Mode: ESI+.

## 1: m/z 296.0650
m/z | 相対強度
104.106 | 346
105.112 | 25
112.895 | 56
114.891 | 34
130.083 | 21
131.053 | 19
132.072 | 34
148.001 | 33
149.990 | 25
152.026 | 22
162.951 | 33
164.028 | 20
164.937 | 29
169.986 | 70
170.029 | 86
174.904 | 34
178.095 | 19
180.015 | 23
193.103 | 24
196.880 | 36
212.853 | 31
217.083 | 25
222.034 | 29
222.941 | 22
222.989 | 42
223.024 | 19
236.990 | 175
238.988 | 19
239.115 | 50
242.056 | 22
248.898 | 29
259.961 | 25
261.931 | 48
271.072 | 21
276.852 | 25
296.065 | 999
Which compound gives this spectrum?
[M+K]+ of C8H20NO6P; best candidate, uncertain: Glycero-3-phosphocholine, C[N+](C)(C)CCOP(=O)([O-])OCC(O)CO. (p = 0.56). Retention 0.3 min.
Peak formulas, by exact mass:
- 104.106: C5H14NO+
- 236.990: C5H11KO6P+
- 296.065: precursor

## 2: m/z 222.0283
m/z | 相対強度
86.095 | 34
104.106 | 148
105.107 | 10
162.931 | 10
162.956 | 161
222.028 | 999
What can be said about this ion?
Tentative composition C5H14KNO4P+. The call may need more than this one scan. (p = 0.68). Retention 0.3 min.
Peak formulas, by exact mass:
- 86.095: C5H12N+
- 104.106: C5H14NO+
- 222.028: precursor
Ranked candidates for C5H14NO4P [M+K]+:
- Phosphocholine, C[N+](C)(C)CCOP(=O)([O-])O, p=0.51
- none of these, p=0.49

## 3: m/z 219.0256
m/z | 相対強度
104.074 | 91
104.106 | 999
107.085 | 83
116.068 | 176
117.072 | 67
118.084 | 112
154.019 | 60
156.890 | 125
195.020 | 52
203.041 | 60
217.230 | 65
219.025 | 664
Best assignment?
No annotation. Retention 0.3 min.

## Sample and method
Source: Mus musculus
Instrument: Bruker impact HD (Q-TOF)
Time: embryonic day 15.5
Study: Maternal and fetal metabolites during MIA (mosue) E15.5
